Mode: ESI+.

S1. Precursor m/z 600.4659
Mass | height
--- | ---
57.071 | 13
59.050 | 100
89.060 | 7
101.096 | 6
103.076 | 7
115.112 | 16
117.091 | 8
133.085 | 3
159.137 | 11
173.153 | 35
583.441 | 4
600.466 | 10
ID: Likely formula C30H62O10 ([M+NH4]+, ion C30H66NO10+). Likely class: Organooxygen compounds. (p = 0.83). tR 1.0 min.
Fragment ions: 600.466 C30H66NO10+ precursor; 173.153 C10H21O2+; 159.137 C9H19O2+; 117.091 C6H13O2+; 115.112 C7H15O+; 103.076 C5H11O2+; 101.096 C6H13O+; 89.060 C4H9O2+; 59.050 C3H7O+; 57.071 C4H9+

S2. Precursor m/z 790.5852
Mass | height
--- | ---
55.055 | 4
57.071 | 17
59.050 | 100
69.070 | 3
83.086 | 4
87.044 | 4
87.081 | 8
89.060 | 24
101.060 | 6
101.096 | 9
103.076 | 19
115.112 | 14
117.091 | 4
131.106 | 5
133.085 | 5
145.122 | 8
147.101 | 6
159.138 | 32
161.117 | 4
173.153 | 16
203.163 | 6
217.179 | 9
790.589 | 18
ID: Likely formula C39H80O14 ([M+NH4]+, ion C39H84NO14+). (p = 0.81). tR 0.9 min.
Fragment ions: 790.589 C39H84NO14+ precursor; 217.179 C12H25O3+; 173.153 C10H21O2+; 161.117 C8H17O3+; 159.138 C9H19O2+; 147.101 C7H15O3+; 145.122 C8H17O2+; 133.085 C6H13O3+; 131.106 C7H15O2+; 115.112 C7H15O+; 103.076 C5H11O2+; 101.096 C6H13O+; 101.060 C5H9O2+; 89.060 C4H9O2+; 87.081 C5H11O+; 87.044 C4H7O2+; 83.086 C6H11+; 59.050 C3H7O+; 57.071 C4H9+

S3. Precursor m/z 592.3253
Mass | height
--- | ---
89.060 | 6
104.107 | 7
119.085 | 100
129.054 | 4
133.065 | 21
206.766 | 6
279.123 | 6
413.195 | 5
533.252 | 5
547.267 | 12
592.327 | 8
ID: Candidate ion formulas, none certain: C35H46NO7+ 0.62. Under C35H46NO7+: peaks explained: 533.252 C32H37O7+, 413.195 C24H29O6+, 279.123 C15H19O5+, 133.065 C9H9O+, 119.085 C9H11+, 104.107 C5H14NO+. tR 1.1 min.

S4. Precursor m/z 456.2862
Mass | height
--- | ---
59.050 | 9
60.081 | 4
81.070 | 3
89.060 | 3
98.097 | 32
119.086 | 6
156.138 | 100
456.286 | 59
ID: Low-mass fragments fit 119.086 C9H11+, 98.097 C6H12N+, 59.050 C3H7O+. tR 1.0 min.

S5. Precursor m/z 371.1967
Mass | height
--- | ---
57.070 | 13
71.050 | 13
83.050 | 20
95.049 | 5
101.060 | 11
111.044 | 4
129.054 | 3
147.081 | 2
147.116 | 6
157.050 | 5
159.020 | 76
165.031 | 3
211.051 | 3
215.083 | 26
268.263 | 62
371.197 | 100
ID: Ion formula probably C21H27N2O4+. This scan alone may not settle the call. tR 1.1 min.

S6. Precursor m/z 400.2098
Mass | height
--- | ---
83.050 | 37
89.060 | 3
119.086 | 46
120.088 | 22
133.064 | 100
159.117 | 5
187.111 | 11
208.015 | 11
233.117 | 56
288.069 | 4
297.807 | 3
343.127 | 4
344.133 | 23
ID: Low-mass fragments fit 159.117 C12H15+, 119.086 C9H11+, 83.050 C5H7O+. tR 1.0 min.

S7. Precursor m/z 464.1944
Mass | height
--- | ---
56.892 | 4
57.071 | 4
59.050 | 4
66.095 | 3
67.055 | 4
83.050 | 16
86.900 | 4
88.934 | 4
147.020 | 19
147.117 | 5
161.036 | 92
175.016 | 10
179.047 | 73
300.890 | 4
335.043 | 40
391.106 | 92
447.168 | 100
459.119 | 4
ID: Likely formula C20H32O7P2 ([M+NH4]+, ion C20H36NO7P2+). (p = 0.74). tR 1.0 min.
Fragment ions: 447.168 C20H33O7P2+ loss of NH3; 391.106 C16H25O7P2+ loss of C4H11N; 179.047 C6H12O4P+; 175.016 C6H8O4P+; 161.036 C6H10O3P+; 147.117 C11H15+; 147.020 C5H8O3P+; 83.050 C5H7O+; 59.050 C3H7O+; 57.071 C4H9+
Chance of each structure for C20H32O7P2 [M+NH4]+: 19% CC(C)(C)c1ccc(OP2(=O)OCC3(COP(C)(=O)OC3)CO2)c(C(C)(C)C)c1 (in silico); 81% not listed

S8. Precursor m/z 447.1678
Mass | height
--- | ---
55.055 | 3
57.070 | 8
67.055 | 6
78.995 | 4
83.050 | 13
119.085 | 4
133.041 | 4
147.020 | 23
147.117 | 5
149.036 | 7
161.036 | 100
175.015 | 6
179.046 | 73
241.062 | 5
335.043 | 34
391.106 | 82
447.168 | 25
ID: Ion formula probably C20H33O7P2+. Another ion of the same compound would help confirm this. (p = 0.73). tR 1.0 min.
Fragment ions: 447.168 C20H33O7P2+ precursor; 391.106 C16H25O7P2+ loss of C4H8; 335.043 C12H17O7P2+; 241.062 C11H14O4P+; 179.046 C6H12O4P+; 175.015 C6H8O4P+; 161.036 C6H10O3P+; 149.036 C5H10O3P+; 147.117 C11H15+; 147.020 C5H8O3P+; 83.050 C5H7O+; 67.055 C5H7+; 57.070 C4H9+

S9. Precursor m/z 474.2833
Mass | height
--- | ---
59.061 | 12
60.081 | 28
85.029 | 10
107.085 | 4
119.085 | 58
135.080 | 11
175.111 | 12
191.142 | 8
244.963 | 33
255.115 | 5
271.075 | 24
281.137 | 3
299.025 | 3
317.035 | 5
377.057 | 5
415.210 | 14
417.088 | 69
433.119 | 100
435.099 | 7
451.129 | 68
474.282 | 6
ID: Low-mass fragments fit 135.080 C9H11O+, 119.085 C9H11+, 85.029 C4H5O2+, 60.081 C3H10N+, 59.061 C2H7N2+. tR 1.1 min.

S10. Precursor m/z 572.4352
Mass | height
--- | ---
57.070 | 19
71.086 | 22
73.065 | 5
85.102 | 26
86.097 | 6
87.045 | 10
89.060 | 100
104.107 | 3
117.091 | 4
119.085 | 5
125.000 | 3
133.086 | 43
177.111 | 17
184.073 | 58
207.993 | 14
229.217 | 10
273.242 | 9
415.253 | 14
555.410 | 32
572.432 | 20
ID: Losses from the precursor: NH3 to 555.410. Low-mass fragments fit 89.060 C4H9O2+, 87.045 C4H7O2+, 86.097 C5H12N+, 85.102 C6H13+, 71.086 C5H11+, 57.070 C4H9+. Often a marker: 89.060 (polyethylene glycol unit); isomers are possible. tR 1.1 min.

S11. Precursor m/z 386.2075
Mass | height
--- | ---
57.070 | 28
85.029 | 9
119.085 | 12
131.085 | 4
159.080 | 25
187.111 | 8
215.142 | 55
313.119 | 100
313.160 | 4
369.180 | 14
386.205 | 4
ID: Candidate ion formulas, none certain: C21H28N3O4+ 0.49. Low-mass fragments fit 119.085 C9H11+, 85.029 C4H5O2+, 57.070 C4H9+. tR 1.0 min.

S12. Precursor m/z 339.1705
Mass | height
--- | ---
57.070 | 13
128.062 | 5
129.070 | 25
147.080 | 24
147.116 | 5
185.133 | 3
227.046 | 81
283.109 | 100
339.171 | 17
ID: Candidate ion formulas, none certain: C20H23N2O3+ 0.24. Losses from the precursor: C4H8 to 283.109. Low-mass fragments fit 129.070 C10H9+, 57.070 C4H9+. tR 1.0 min.

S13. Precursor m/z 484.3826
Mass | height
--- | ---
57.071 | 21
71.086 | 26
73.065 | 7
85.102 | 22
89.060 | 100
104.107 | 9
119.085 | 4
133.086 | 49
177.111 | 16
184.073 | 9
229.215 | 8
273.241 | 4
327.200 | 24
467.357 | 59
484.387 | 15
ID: Tentatively CCCCCCCCCCOCCOCCOCCOCCOCCOCCOCCO or a related isomer (C24H50O8, [M+NH4]+). (p = 0.66). tR 1.1 min.
Fragment ions: 484.387 C24H54NO8+ precursor; 467.357 C24H51O8+ loss of NH3; 177.111 C8H17O4+; 133.086 C6H13O3+; 89.060 C4H9O2+; 85.102 C6H13+; 73.065 C4H9O+; 71.086 C5H11+; 57.071 C4H9+
Chance of each structure for C24H50O8 [M+NH4]+: 66% CCCCCCCCCCOCCOCCOCCOCCOCCOCCOCCO; 34% not listed

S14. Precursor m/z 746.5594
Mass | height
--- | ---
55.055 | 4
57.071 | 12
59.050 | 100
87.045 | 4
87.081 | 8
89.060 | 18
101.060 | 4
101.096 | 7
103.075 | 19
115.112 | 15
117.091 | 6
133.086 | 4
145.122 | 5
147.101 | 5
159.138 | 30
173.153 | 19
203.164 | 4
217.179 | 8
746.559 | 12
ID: Likely formula C37H76O13 ([M+NH4]+, ion C37H80NO13+). (p = 0.76). tR 1.0 min.
Fragment ions: 746.559 C37H80NO13+ precursor; 203.164 C11H23O3+; 173.153 C10H21O2+; 159.138 C9H19O2+; 147.101 C7H15O3+; 145.122 C8H17O2+; 133.086 C6H13O3+; 117.091 C6H13O2+; 115.112 C7H15O+; 103.075 C5H11O2+; 101.096 C6H13O+; 89.060 C4H9O2+; 87.081 C5H11O+; 59.050 C3H7O+; 57.071 C4H9+

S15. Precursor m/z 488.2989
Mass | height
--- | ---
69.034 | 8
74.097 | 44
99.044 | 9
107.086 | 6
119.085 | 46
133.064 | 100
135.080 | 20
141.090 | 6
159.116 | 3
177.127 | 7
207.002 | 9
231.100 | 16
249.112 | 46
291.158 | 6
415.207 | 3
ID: Low-mass fragments fit 135.080 C9H11O+, 119.085 C9H11+, 107.086 C8H11+, 99.044 C5H7O2+, 74.097 C4H12N+, 69.034 C4H5O+. tR 1.0 min.

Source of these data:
Organism or sample type: Homo sapiens
Acquired on: Q-Exactive HF
Treatment: after mindfulness training
Time: after training
Dataset: Metabolomic and lipidomic analysis of mindfulness treatment
Keywords: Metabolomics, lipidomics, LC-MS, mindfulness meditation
